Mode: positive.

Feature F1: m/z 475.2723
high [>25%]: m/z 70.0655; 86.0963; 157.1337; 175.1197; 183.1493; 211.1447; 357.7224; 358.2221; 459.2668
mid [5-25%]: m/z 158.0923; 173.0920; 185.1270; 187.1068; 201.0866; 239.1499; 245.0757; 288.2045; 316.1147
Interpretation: By mass alone: 173.0920 C7H13N2O3+, 158.0923 C6H12N3O2+, 157.1337 C8H17N2O+, 86.0963 C5H12N+, 70.0655 C4H8N+. No confident formula. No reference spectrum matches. Eluted at 226 s.

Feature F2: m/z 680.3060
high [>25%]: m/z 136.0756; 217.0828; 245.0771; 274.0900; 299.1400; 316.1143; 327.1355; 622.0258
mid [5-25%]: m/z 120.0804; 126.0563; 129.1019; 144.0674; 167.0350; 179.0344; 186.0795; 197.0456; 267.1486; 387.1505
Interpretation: By mass alone: 136.0756 C8H10NO+, 129.1019 C6H13N2O+, 120.0804 C8H10N+. No confident formula. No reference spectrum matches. Eluted at 230 s.

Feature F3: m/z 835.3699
high [>25%]: m/z 226.1191 [C10H16N3O3+]; 375.1700
mid [5-25%]: m/z 244.1288 [C10H18N3O4+]; 312.1577; 330.1633; 358.1410; 376.1718; 377.1636; 433.2119; 461.2061; 558.2522; 622.0282; 686.3101 [C27H52N5O11S2+]; 835.3671 [C34H59N8O12S2+ (precursor)]
low [<5%]: m/z 241.0710; 331.1669
Interpretation: Tentative composition C34H59N8O12S2+. Eluted at 232 s.

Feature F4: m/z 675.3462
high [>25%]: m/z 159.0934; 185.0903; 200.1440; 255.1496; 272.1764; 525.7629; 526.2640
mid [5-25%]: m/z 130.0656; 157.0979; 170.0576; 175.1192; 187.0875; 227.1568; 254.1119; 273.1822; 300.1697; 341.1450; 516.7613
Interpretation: By mass alone: 130.0656 C9H8N+. No confident formula. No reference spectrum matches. Eluted at 233 s.

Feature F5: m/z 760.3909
high [>25%]: m/z 183.1492 [C10H19N2O+]; 211.1440 [C11H19N2O2+]; 340.1873; 445.2291 [C19H33N4O8+]
mid [5-25%]: m/z 169.0972 [C8H13N2O2+]; 217.0822; 217.1373 [C10H21N2OS+]; 235.0932; 243.1339 [C11H19N2O4+]; 245.1308; 282.1818 [C14H24N3O3+]; 316.1682; 341.1901; 411.2250; 446.2319; 516.2650; 655.3476 [C30H51N6O8S+]; 760.3931 [C33H58N7O11S+ (precursor)]
Interpretation: Likely formula C33H57N7O11S ([M+H]+, ion C33H58N7O11S+). Likely class: Polypeptides. Eluted at 235 s.

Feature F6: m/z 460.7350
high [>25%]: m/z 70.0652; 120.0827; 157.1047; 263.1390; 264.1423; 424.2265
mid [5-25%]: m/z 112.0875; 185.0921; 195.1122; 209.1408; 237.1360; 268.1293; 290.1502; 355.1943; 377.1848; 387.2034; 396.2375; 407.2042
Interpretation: By mass alone: 70.0652 C4H8N+. No confident formula. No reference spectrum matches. Eluted at 235 s.

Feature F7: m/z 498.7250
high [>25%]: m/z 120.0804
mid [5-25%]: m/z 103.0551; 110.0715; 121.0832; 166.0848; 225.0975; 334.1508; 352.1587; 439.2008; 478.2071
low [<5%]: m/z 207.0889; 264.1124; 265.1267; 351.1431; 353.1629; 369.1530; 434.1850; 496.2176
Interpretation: By mass alone: 120.0804 C8H10N+, 110.0715 C5H8N3+. No confident formula. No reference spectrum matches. Eluted at 235 s.

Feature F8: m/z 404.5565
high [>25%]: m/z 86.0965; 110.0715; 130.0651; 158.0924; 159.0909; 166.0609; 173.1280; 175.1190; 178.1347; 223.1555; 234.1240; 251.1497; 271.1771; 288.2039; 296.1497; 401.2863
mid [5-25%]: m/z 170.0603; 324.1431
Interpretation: By mass alone: 173.1280 C8H17N2O2+, 158.0924 C6H12N3O2+, 130.0651 C9H8N+, 110.0715 C5H8N3+, 86.0965 C5H12N+. No confident formula. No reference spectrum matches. Eluted at 238 s.

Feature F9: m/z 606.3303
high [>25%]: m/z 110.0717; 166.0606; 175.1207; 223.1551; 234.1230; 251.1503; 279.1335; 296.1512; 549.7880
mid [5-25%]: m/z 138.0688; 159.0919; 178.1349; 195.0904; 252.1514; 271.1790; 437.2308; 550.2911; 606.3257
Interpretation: By mass alone: 166.0606 C7H8N3O2+, 159.0919 C10H11N2+, 110.0717 C5H8N3+. No confident formula. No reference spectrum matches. Eluted at 238 s.

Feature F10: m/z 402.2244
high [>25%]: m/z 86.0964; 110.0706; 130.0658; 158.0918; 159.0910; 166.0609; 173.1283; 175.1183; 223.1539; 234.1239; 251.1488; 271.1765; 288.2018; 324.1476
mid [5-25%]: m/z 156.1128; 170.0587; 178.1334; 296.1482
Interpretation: By mass alone: 173.1283 C8H17N2O2+, 156.1128 C7H14N3O+, 86.0964 C5H12N+. No confident formula. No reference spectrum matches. Eluted at 239 s.

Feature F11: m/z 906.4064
high [>25%]: m/z 226.1189; 375.1703
mid [5-25%]: m/z 185.1287 [C9H17N2O2+]; 278.1175; 358.1426; 376.1724; 377.1683; 401.2041; 456.2451; 506.2115; 532.2436; 906.4049 [C37H64N9O13S2+ (precursor)]
low [<5%]: m/z 157.1333; 198.1241; 227.1210; 348.1213; 383.1933; 419.1601
Interpretation: [M+H]+ of C37H63N9O13S2; a weak lead is CSCCC(NC(=O)C(CCC(N)=O)NC(=O)C1CCCN1C(=O)C(CCSC)NC(=O)C(CC(=O)O)NC(=O)C(NC(=O)C(CC(C)C)NC(=O)C(C)N)C(C)O)C(=O)O or something close to it. Eluted at 239 s.
Ranked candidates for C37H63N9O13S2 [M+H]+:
- CSCCC(NC(=O)C(CCC(N)=O)NC(=O)C1CCCN1C(=O)C(CCSC)NC(=O)C(CC(=O)O)NC(=O)C(NC(=O)C(CC(C)C)NC(=O)C(C)N)C(C)O)C(=O)O (0.40)
- CSCCC(NC(=O)C(CCC(N)=O)NC(=O)C1CCCN1C(=O)C(CCSC)NC(=O)C(CC(=O)O)NC(=O)C(NC(=O)C(C)NC(=O)C(N)CC(C)C)C(C)O)C(=O)O (in silico) (0.03)
- other (0.57)

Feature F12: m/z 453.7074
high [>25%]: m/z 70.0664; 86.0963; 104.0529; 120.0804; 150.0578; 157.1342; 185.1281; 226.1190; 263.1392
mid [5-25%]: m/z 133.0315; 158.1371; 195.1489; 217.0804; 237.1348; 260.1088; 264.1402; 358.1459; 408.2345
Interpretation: By mass alone: 120.0804 C8H10N+, 86.0963 C5H12N+. No confident formula. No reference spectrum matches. Eluted at 240 s.

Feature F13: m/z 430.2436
high [>25%]: m/z 159.0650 [C7H11O4+]; 216.1231 [C10H18NO4+]
mid [5-25%]: m/z 102.0914 [C5H12NO+]; 115.0405; 123.1174 [C9H15+]; 176.0916 [C7H14NO4+]; 217.1234; 242.1383 [C12H20NO4+]; 430.2397 [C21H36NO8+ (precursor)]
low [<5%]: m/z 81.0690; 86.1004; 99.0438 [C5H7O2+]; 124.1213; 160.0705; 218.1283
Interpretation: [M+H]+ of C21H35NO8, probably COC(=O)CCC(=O)OCCN1C(C)(C)CC(OC(=O)CCC(=O)OC)CC1(C)C. Eluted at 240 s.
Ranked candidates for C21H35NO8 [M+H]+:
- COC(=O)CCC(=O)OCCN1C(C)(C)CC(OC(=O)CCC(=O)OC)CC1(C)C (0.78)
- other (0.22)

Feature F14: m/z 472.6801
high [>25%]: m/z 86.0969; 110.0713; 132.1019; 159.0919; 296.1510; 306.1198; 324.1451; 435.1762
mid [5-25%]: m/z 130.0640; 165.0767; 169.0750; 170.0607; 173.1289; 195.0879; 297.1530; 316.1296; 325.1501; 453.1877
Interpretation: By mass alone: 173.1289 C8H17N2O2+, 159.0919 C10H11N2+, 132.1019 C6H14NO2+, 110.0713 C5H8N3+, 86.0969 C5H12N+. No confident formula. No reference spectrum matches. Eluted at 240 s.

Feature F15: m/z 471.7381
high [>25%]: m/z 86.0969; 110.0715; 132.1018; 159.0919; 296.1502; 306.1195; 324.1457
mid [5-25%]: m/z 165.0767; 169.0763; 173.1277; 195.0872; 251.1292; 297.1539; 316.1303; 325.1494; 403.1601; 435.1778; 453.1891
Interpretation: By mass alone: 169.0763 C11H9N2+, 159.0919 C10H11N2+, 132.1018 C6H14NO2+, 110.0715 C5H8N3+, 86.0969 C5H12N+. No confident formula. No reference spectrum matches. Eluted at 241 s.

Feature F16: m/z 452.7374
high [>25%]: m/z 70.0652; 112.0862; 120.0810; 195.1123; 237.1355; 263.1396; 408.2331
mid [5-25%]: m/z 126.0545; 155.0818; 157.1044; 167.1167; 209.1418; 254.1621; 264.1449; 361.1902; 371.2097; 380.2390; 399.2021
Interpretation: By mass alone: 155.0818 C7H11N2O2+, 126.0545 C6H8NO2+, 120.0810 C8H10N+, 70.0652 C4H8N+. No confident formula. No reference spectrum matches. Eluted at 243 s.

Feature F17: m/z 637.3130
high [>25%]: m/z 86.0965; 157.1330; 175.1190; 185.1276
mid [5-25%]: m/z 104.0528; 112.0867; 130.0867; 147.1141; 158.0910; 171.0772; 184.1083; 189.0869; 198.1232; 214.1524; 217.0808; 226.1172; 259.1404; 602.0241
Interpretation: By mass alone: 157.1330 C8H17N2O+, 130.0867 C6H12NO2+, 112.0867 C5H10N3+, 86.0965 C5H12N+. No confident formula. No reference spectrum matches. Eluted at 243 s.

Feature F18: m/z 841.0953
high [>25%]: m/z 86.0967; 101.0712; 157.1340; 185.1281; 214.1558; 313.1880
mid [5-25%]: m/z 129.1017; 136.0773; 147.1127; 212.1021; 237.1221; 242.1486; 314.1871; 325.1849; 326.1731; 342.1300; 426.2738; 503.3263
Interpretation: By mass alone: 157.1340 C8H17N2O+, 147.1127 C6H15N2O2+, 101.0712 C4H9N2O+, 86.0967 C5H12N+. No confident formula. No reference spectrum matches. Eluted at 246 s.

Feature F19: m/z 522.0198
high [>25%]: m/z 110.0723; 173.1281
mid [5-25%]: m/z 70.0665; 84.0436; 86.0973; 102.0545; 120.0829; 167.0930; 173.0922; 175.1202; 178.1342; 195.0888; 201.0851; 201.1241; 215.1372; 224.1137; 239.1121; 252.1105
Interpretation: By mass alone: 173.1281 C8H17N2O2+, 173.0922 C7H13N2O3+, 167.0930 C7H11N4O+, 102.0545 C4H8NO2+. No confident formula. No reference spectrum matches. Eluted at 246 s.

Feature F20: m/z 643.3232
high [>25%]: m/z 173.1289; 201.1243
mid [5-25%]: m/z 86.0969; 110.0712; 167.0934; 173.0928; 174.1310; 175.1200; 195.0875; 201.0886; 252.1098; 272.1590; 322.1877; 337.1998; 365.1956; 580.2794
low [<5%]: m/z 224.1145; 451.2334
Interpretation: By mass alone: 173.1289 C8H17N2O2+, 110.0712 C5H8N3+, 86.0969 C5H12N+. No confident formula. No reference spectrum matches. Eluted at 248 s.

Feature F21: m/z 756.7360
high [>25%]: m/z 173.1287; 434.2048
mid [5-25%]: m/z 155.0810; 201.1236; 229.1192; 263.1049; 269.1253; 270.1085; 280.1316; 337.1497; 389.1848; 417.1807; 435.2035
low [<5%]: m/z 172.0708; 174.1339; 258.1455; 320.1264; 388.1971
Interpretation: By mass alone: 173.1287 C8H17N2O2+, 155.0810 C7H11N2O2+. No confident formula. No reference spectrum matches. Eluted at 248 s.

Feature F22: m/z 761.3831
high [>25%]: m/z 269.1245 [C11H17N4O4+]; 434.2036 [C20H28N5O6+]; 435.2066
mid [5-25%]: m/z 155.0820 [C7H11N2O2+]; 201.1238 [C9H17N2O3+]; 229.1188; 270.1108 [C14H14N4O2+•]; 280.1305 [C14H14N7+]; 337.1511; 389.1832; 417.1769
low [<5%]: m/z 172.0710 [C6H10N3O3+]; 230.1231; 263.1039 [C14H11N6+]; 287.1335 [C10H23O9+]; 416.1929; 436.2081; 533.2737
Interpretation: Tentative composition C35H53N8O11+. Eluted at 249 s.
Ranked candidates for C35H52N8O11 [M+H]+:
- CCC(C)C(NC(=O)C(N)CC(=O)O)C(=O)NC(C(=O)N1CCCC1C(=O)NCC(=O)NC(CC(N)=O)C(=O)NC(Cc1ccccc1)C(=O)O)C(C)C (in silico) (0.10)
- other (0.90)

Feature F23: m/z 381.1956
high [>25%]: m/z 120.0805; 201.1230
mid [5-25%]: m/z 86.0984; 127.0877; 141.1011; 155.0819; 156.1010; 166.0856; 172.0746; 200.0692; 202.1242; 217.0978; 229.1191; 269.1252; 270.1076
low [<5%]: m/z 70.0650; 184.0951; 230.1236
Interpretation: By mass alone: 155.0819 C7H11N2O2+, 120.0805 C8H10N+. Ranked ion formulas (unconfirmed): C18H29N4O3S+ (score 0.09, explains 65%). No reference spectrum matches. Eluted at 249 s.

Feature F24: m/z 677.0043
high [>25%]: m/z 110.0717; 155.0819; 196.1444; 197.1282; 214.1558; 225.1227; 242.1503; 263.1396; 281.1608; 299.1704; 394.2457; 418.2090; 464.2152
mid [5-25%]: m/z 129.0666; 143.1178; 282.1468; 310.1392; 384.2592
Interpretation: By mass alone: 155.0819 C7H11N2O2+, 143.1178 C7H15N2O+, 110.0717 C5H8N3+. No confident formula. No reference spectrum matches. Eluted at 255 s.

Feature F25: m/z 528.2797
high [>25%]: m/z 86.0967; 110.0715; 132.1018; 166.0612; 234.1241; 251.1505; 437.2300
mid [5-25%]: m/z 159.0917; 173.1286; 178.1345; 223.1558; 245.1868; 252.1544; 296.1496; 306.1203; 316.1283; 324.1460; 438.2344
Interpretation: By mass alone: 173.1286 C8H17N2O2+, 159.0917 C10H11N2+, 132.1018 C6H14NO2+, 110.0715 C5H8N3+, 86.0967 C5H12N+. No confident formula. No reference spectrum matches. Eluted at 256 s.

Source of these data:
Organism: Homo sapiens
Instrument: maXis
Extract: ethanol-water (9:1)
Method: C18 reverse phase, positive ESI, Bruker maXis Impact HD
Material: blood plasma
Clinical group: depression
Title: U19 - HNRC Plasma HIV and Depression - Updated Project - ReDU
